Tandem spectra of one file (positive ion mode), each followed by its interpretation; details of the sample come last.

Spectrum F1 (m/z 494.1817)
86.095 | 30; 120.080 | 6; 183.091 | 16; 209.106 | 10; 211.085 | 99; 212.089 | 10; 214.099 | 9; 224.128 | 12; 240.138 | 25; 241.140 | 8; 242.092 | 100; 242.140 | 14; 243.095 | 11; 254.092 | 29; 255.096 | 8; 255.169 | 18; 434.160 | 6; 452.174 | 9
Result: Ion formula probably C28H24N5O4+. A better scan would help confirm this. Confidence 0.72. It comes off at 4.1 min.
Peak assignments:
  86.095 C5H12N+
  120.080 C8H10N+
  183.091 C12H11N2+
  209.106 C14H13N2+
  211.085 C13H11N2O+
  240.138 C16H18NO+
  242.092 C13H12N3O2+
  242.140 C13H16N5+
  254.092 C14H12N3O2+
  434.160 C26H20N5O2+ (loss of C2H4O2)

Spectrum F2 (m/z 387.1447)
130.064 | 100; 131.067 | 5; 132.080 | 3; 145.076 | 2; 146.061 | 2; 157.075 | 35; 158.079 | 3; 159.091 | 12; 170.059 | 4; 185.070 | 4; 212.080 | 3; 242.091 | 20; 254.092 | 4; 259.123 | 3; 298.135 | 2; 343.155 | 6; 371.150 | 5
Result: Likely formula C22H18N4O3 ([M+H]+, ion C22H19N4O3+). Confidence 0.80. It comes off at 4.1 min.
Peak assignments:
  130.064 C9H8N+
  157.075 C10H9N2+
  159.091 C10H11N2+
  185.070 C11H9N2O+
  242.091 C13H12N3O2+ (loss of C9H7NO)
  254.092 C14H12N3O2+ (loss of C8H7NO)
  343.155 C21H19N4O+ (loss of CO2)

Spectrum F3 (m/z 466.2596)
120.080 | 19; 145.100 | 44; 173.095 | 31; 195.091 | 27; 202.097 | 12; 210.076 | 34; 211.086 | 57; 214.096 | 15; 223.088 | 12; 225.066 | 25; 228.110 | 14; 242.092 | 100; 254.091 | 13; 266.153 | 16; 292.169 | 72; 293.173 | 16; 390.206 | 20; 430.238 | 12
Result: Losses from the precursor: 2 H2O to 430.238. Low-mass fragments fit 145.100 C11H13+, 120.080 C8H10N+. It comes off at 4.2 min.

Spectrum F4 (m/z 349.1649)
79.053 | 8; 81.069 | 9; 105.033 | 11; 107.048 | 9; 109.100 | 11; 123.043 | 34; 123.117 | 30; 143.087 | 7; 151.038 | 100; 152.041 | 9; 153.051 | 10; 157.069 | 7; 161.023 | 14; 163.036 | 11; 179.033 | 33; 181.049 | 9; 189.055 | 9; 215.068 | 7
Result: Ion formula probably C19H25O6+. Confidence 0.89. It comes off at 4.2 min.
Peak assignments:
  81.069 C6H9+
  105.033 C7H5O+
  107.048 C7H7O+
  109.100 C8H13+
  123.043 C7H7O2+
  123.117 C9H15+
  151.038 C8H7O3+ (loss of C11H18O3)
  161.023 C9H5O3+ (loss of C10H20O3)
  179.033 C9H7O4+ (loss of C10H18O2)
  181.049 C9H9O4+ (loss of C10H16O2)
  215.068 C13H11O3+ (loss of C6H14O3)

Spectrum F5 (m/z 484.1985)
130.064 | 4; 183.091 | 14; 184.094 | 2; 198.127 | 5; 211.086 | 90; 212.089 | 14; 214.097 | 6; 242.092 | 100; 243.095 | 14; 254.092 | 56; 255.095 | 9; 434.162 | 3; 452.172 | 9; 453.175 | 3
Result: Likely formula C27H25N5O4 ([M+H]+, ion C27H26N5O4+). Confidence 0.74. It comes off at 4.3 min.
Peak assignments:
  183.091 C12H11N2+
  198.127 C14H16N+
  211.086 C13H11N2O+
  214.097 C12H12N3O+
  242.092 C13H12N3O2+
  254.092 C14H12N3O2+
  452.172 C26H22N5O3+ (loss of CH4O)

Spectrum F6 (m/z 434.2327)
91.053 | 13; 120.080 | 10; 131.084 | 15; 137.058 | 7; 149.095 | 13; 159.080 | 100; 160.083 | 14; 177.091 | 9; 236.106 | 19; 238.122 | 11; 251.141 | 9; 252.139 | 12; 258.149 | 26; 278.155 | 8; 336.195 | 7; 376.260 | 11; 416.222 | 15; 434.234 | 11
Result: Likely formula C27H31NO4 ([M+H]+, ion C27H32NO4+). Confidence 0.76. It comes off at 4.4 min.
Structure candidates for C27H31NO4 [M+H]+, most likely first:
  Asperchalasin F, CC1=CC(=O)OC1C(C)CC=CC1=C2C(=O)NC(Cc3ccccc3)C2C(C)C(C)C1=O 11%
  none of these 89%
Peak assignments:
  91.053 C7H7+
  120.080 C8H10N+
  131.084 C10H11+
  137.058 C8H9O2+
  149.095 C10H13O+
  159.080 C11H11O+
  177.091 C11H13O2+
  236.106 C16H14NO+ (loss of C11H18O3)
  238.122 C16H16NO+ (loss of C11H16O3)
  251.141 C18H19O+ (loss of C9H13NO3)
  252.139 C17H18NO+ (loss of C10H14O3)
  258.149 C16H20NO2+ (loss of C11H12O2)
  278.155 C19H20NO+ (loss of C8H12O3)
  336.195 C22H26NO2+ (loss of C5H6O2)
  416.222 C27H30NO3+ (loss of H2O)
  434.234 precursor

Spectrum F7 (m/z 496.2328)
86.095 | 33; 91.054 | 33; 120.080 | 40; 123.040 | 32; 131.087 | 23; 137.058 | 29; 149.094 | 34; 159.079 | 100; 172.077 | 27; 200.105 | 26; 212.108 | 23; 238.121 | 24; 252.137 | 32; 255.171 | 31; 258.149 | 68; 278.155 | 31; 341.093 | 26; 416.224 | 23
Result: Likely Cytochalasine, CC1CC=CC2C3OC3(C)C(C)C3C(Cc4ccccc4)NC(=O)C23OC(=O)OC=CC(C)(O)C1=O or a close isomer (C28H33NO7, [M+H]+). Confidence 0.71. It comes off at 4.5 min.
Structure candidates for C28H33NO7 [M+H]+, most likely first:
  Cytochalasine, CC1CC=CC2C3OC3(C)C(C)C3C(Cc4ccccc4)NC(=O)C23OC(=O)OC=CC(C)(O)C1=O 44%
  CC1=C(C)C2C(Cc3ccccc3)NC(=O)C23OC(=O)OC=CC(C)(O)C(=O)C(C)CC=CC3C1O 18%
  none of these 38%
Peak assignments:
  86.095 C5H12N+
  91.054 C7H7+
  120.080 C8H10N+
  137.058 C8H9O2+
  159.079 C11H11O+
  200.105 C13H14NO+
  238.121 C16H16NO+
  252.137 C17H18NO+
  258.149 C16H20NO2+
  278.155 C19H20NO+

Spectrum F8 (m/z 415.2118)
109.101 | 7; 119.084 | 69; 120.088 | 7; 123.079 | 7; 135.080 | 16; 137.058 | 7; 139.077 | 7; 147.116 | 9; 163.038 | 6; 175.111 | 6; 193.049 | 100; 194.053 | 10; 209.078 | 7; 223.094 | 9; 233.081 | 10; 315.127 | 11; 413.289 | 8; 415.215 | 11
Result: Likely formula C24H30O6 ([M+H]+, ion C24H31O6+). Confidence 0.80. It comes off at 4.6 min.
Peak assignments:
  109.101 C8H13+
  119.084 C9H11+
  123.079 C8H11O+
  135.080 C9H11O+
  137.058 C8H9O2+
  147.116 C11H15+
  163.038 C9H7O3+
  175.111 C12H15O+
  193.049 C10H9O4+
  209.078 C11H13O4+
  223.094 C12H15O4+ (loss of C12H16O2)
  233.081 C13H13O4+ (loss of C11H18O2)

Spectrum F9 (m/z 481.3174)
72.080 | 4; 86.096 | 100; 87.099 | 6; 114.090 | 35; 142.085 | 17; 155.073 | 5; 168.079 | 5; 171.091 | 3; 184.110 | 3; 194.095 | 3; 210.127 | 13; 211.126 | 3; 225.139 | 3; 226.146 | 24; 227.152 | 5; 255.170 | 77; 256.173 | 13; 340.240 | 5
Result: Tentatively Terpeptin, CC(=O)NC(C(=O)N(C)C(C(=O)NC=Cc1c(CC=C(C)C)[nH]c2ccccc12)C(C)C)C(C)C or a related isomer (C28H40N4O3, [M+H]+). Confidence 0.61. It comes off at 4.7 min.
Structure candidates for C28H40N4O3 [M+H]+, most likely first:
  Terpeptin, CC(=O)NC(C(=O)N(C)C(C(=O)NC=Cc1c(CC=C(C)C)[nH]c2ccccc12)C(C)C)C(C)C 61%
  none of these 39%
Peak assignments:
  86.096 C5H12N+
  114.090 C6H12NO+
  142.085 C7H12NO2+
  168.079 C12H10N+
  210.127 C15H16N+
  226.146 C15H18N2+•
  255.170 C13H23N2O3+

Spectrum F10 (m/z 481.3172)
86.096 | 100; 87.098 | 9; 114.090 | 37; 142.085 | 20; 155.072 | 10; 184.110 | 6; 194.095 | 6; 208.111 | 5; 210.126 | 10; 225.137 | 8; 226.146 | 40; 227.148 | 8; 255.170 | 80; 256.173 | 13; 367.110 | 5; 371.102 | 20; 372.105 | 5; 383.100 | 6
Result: Tentatively Terpeptin, CC(=O)NC(C(=O)N(C)C(C(=O)NC=Cc1c(CC=C(C)C)[nH]c2ccccc12)C(C)C)C(C)C or a related isomer (C28H40N4O3, [M+H]+). Confidence 0.59. It comes off at 4.7 min.
Structure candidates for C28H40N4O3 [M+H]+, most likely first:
  Terpeptin, CC(=O)NC(C(=O)N(C)C(C(=O)NC=Cc1c(CC=C(C)C)[nH]c2ccccc12)C(C)C)C(C)C 59%
  none of these 41%
Peak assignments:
  86.096 C5H12N+
  114.090 C6H12NO+
  142.085 C7H12NO2+
  184.110 C13H14N+
  194.095 C14H12N+
  208.111 C15H14N+
  210.126 C15H16N+
  225.137 C15H17N2+
  226.146 C15H18N2+•
  255.170 C13H23N2O3+

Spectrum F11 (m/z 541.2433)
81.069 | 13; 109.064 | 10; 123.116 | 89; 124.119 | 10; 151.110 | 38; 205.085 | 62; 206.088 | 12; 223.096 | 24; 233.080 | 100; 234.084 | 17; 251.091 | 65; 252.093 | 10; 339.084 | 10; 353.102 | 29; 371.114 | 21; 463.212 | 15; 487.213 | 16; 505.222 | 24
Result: Candidate ion formulas, none certain: C30H37O9+, score 0.89. Assuming C30H37O9+: assigned ions: 505.222 C30H33O7+, 487.213 C30H31O6+, 463.212 C28H31O6+, 371.114 C20H19O7+, 353.102 C20H17O6+, 339.084 C19H15O6+, 251.091 C13H15O5+, 233.080 C13H13O4+, 223.096 C12H15O4+, 205.085 C12H13O3+, 151.110 C10H15O+, 123.116 C9H15+, 109.064 C7H9O+, 81.069 C6H9+. Losses from the precursor: 2 H2O to 505.222, 3 H2O to 487.213. It comes off at 4.8 min.

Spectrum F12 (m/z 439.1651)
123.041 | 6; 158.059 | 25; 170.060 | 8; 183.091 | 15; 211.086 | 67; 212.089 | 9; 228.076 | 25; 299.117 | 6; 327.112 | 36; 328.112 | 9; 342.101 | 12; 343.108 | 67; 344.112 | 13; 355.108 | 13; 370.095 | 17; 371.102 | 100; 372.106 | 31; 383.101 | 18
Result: Likely formula C27H22N2O4 ([M+H]+, ion C27H23N2O4+). Confidence 0.89. It comes off at 4.8 min.
Structure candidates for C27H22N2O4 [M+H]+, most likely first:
  Quinone C1-1, C=CC(C)(C)c1[nH]c2ccccc2c1C1=C(O)C(=O)C(c2c[nH]c3ccccc23)=C(O)C1=O 11%
  CC(C)=CCc1ccc2cc(C3=C(O)C(=O)C(c4cc5ccccc5[nH]4)=C(O)C3=O)[nH]c2c1 6%
  CC(C)=CCn1cc(C2=C(O)C(=O)C(c3c[nH]c4ccccc34)=C(O)C2=O)c2ccccc21 6%
  C=CC(C)(C)n1cc(C2=C(O)C(=O)C(c3c[nH]c4ccccc34)=C(O)C2=O)c2ccccc21 6%
  none of these 71%
Peak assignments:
  158.059 C10H8NO+
  170.060 C11H8NO+
  183.091 C12H11N2+
  211.086 C13H11N2O+
  228.076 C14H12O3+•
  299.117 C20H15N2O+ (loss of C7H8O3)
  327.112 C21H15N2O2+ (loss of C6H8O2)
  328.112 C25H14N+ (loss of C2H9NO4)
  371.102 C22H15N2O4+ (loss of C5H8)
  383.101 C23H15N2O4+ (loss of C4H8)

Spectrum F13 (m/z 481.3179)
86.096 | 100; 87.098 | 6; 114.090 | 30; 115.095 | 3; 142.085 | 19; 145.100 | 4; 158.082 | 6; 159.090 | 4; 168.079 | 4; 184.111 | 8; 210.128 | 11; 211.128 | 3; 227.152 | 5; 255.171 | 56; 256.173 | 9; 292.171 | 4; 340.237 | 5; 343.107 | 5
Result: Tentatively Terpeptin, CC(=O)NC(C(=O)N(C)C(C(=O)NC=Cc1c(CC=C(C)C)[nH]c2ccccc12)C(C)C)C(C)C or a related isomer (C28H40N4O3, [M+H]+). Confidence 0.59. It comes off at 5.0 min.
Structure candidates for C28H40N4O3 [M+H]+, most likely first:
  Terpeptin, CC(=O)NC(C(=O)N(C)C(C(=O)NC=Cc1c(CC=C(C)C)[nH]c2ccccc12)C(C)C)C(C)C 59%
  none of these 41%
Peak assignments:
  86.096 C5H12N+
  114.090 C6H12NO+
  142.085 C7H12NO2+
  145.100 C11H13+
  184.111 C13H14N+
  210.128 C15H16N+
  227.152 C15H19N2+
  255.171 C13H23N2O3+
  340.237 C21H30N3O+ (loss of C7H11NO2)

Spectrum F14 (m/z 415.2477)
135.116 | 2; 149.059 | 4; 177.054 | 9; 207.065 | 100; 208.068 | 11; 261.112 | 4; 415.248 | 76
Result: Likely formula C25H34O5 ([M+H]+, ion C25H35O5+). Confidence 0.83. It comes off at 5.0 min.
Structure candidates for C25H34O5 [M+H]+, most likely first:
  17S-dihydroaustalide K, COc1c2c(c(C)c3c1C(=O)OC3)OC1(C)CCC3C(C)(C)C(O)CCC3(C)C1C2 41%
  none of these 59%
Peak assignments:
  177.054 C10H9O3+
  207.065 C11H11O4+
  415.248 precursor

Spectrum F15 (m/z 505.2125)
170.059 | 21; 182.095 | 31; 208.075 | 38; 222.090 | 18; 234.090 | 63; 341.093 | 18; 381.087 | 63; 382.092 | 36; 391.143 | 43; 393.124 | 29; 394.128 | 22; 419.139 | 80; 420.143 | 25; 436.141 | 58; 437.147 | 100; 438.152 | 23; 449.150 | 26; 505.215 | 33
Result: Losses from the precursor: C4H8 to 449.150, C5H8 to 437.147. It comes off at 5.1 min.

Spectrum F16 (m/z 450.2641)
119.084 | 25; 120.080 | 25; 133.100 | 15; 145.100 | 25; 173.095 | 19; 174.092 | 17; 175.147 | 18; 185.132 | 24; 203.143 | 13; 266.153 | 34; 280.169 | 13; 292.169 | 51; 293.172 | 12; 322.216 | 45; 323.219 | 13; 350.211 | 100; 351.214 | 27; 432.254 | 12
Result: Likely formula C28H35NO4 ([M+H]+, ion C28H36NO4+). Confidence 0.74. It comes off at 5.1 min.
Structure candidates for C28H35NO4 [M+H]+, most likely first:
  7-deoxy-cytochalasin z7, CC1=CC2C=CCC(C)C(O)C(C)C=CC(=O)OC23C(=O)NC(Cc2ccccc2)C3C1C 22%
  none of these 78%
Peak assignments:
  119.084 C9H11+
  120.080 C8H10N+
  133.100 C10H13+
  145.100 C11H13+
  173.095 C12H13O+
  174.092 C11H12NO+
  175.147 C13H19+
  185.132 C14H17+
  203.143 C14H19O+
  266.153 C18H20NO+ (loss of C10H16O3)
  280.169 C19H22NO+ (loss of C9H14O3)
  292.169 C20H22NO+ (loss of C8H14O3)
  322.216 C22H28NO+ (loss of C6H8O3)
  350.211 C23H28NO2+ (loss of C5H8O2)
  432.254 C28H34NO3+ (loss of H2O)

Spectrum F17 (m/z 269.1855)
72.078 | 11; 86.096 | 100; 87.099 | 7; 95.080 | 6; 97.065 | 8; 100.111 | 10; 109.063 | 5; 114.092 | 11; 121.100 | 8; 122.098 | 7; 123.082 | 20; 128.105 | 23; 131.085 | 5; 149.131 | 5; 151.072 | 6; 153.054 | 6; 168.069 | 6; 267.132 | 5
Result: Candidate ion formulas, none certain: C14H25N2O3+, score 0.25. Low-mass fragments fit 114.092 C6H12NO+, 100.111 C6H14N+, 86.096 C5H12N+. It comes off at 5.1 min.

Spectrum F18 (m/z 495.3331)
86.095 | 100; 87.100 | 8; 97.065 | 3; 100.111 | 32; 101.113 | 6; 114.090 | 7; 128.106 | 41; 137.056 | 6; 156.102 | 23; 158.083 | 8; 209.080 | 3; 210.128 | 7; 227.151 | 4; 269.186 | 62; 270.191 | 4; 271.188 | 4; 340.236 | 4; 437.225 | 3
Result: Low-mass fragments fit 100.111 C6H14N+, 86.095 C5H12N+. It comes off at 5.1 min.

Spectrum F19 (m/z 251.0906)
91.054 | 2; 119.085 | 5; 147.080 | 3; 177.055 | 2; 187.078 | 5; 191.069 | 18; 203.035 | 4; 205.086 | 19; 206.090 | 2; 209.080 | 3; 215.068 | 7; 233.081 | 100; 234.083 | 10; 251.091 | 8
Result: Likely Citrinin, CC1=C2C(=COC(C)C2C)C(=O)C(C(=O)O)=C1O or a close isomer (C13H14O5, [M+H]+). Likely class: Benzopyrans. Confidence 0.85. It comes off at 5.1 min.
Structure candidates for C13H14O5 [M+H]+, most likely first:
  Citrinin, CC1=C2C(=COC(C)C2C)C(=O)C(C(=O)O)=C1O 49%
  none of these 51%
Peak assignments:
  119.085 C9H11+ (loss of C4H4O5)
  191.069 C11H11O3+ (loss of C2H4O2)
  205.086 C12H13O3+ (loss of CH2O2)
  215.068 C13H11O3+ (loss of 2 H2O)
  233.081 C13H13O4+ (loss of H2O)
  251.091 precursor

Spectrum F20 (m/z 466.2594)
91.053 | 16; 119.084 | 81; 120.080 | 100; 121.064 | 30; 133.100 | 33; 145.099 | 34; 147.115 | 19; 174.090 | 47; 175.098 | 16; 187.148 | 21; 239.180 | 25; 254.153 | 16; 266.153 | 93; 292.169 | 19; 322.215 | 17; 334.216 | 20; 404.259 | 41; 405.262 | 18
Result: Likely formula C28H35NO5 ([M+H]+, ion C28H36NO5+). Confidence 0.88. It comes off at 5.2 min.
Peak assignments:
  91.053 C7H7+
  119.084 C9H11+
  120.080 C8H10N+
  121.064 C8H9O+
  133.100 C10H13+
  145.099 C11H13+
  147.115 C11H15+
  174.090 C11H12NO+
  175.098 C11H13NO+•
  187.148 C14H19+
  239.180 C18H23+
  254.153 C17H20NO+
  266.153 C18H20NO+
  292.169 C20H22NO+ (loss of C8H14O4)
  322.215 C22H28NO+ (loss of C6H8O4)
  334.216 C23H28NO+ (loss of C5H8O4)
  404.259 C27H34NO2+ (loss of CH2O3)

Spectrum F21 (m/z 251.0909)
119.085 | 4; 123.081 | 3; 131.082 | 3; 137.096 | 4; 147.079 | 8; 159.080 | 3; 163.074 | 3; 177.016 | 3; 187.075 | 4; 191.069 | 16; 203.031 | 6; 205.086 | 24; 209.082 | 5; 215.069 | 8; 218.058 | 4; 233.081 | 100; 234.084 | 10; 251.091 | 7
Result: Likely Citrinin, CC1=C2C(=COC(C)C2C)C(=O)C(C(=O)O)=C1O or a close isomer (C13H14O5, [M+H]+). Likely class: Benzopyrans. Confidence 0.84. It comes off at 5.2 min.
Structure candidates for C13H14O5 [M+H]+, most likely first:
  Citrinin, CC1=C2C(=COC(C)C2C)C(=O)C(C(=O)O)=C1O 49%
  none of these 51%
Peak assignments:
  147.079 C10H11O+ (loss of C3H4O4)
  191.069 C11H11O3+ (loss of C2H4O2)
  205.086 C12H13O3+ (loss of CH2O2)
  215.069 C13H11O3+ (loss of 2 H2O)
  233.081 C13H13O4+ (loss of H2O)
  251.091 precursor

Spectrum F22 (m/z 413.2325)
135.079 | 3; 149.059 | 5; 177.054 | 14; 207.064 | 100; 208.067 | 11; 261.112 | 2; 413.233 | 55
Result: Likely formula C25H32O5 ([M+H]+, ion C25H33O5+). Confidence 0.71. It comes off at 5.2 min.
Structure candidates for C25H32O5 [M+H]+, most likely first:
  Austalide K, COc1c2c(c(C)c3c1C(=O)OC3)OC1(C)CCC3C(C)(C)C(=O)CCC3(C)C1C2 39%
  none of these 61%
Peak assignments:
  149.059 C9H9O2+
  177.054 C10H9O3+
  207.064 C11H11O4+
  413.233 precursor

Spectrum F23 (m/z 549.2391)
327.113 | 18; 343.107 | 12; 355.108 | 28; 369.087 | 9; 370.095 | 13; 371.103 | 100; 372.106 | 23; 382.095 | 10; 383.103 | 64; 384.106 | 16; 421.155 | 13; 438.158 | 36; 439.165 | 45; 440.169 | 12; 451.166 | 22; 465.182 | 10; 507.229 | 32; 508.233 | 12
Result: Ion formula probably C34H33N2O5+. This ion alone may not settle the call. Confidence 0.77. It comes off at 5.2 min.
Peak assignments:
  327.113 C21H15N2O2+
  343.107 C21H15N2O3+
  369.087 C22H13N2O4+ (loss of C12H20O)
  382.095 C23H14N2O4+•
  383.103 C23H15N2O4+ (loss of C11H18O)
  507.229 C32H31N2O4+ (loss of C2H2O)

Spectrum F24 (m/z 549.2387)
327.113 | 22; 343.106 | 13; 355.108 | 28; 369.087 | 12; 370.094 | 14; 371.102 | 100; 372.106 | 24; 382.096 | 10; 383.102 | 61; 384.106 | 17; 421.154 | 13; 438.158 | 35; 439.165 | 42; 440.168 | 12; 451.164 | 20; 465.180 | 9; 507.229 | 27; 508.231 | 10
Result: Ion formula probably C34H33N2O5+. This ion alone may not settle the call. Confidence 0.71. It comes off at 5.3 min.
Peak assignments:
  343.106 C21H15N2O3+
  369.087 C22H13N2O4+ (loss of C12H20O)
  370.094 C22H14N2O4+•
  382.096 C23H14N2O4+•
  383.102 C23H15N2O4+ (loss of C11H18O)
  507.229 C32H31N2O4+ (loss of C2H2O)

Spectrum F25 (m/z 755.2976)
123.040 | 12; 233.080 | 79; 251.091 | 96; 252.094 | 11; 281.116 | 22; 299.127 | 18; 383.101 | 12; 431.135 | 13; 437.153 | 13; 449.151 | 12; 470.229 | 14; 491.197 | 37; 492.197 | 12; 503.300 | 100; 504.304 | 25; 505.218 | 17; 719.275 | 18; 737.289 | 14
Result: Candidate ion formulas, none certain: C33H47N4O16+, score 0.17. Losses from the precursor: H2O to 737.289, 2 H2O to 719.275. It comes off at 5.3 min.

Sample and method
Organism: Aspergillus terreus
MS platform: impact HD
Study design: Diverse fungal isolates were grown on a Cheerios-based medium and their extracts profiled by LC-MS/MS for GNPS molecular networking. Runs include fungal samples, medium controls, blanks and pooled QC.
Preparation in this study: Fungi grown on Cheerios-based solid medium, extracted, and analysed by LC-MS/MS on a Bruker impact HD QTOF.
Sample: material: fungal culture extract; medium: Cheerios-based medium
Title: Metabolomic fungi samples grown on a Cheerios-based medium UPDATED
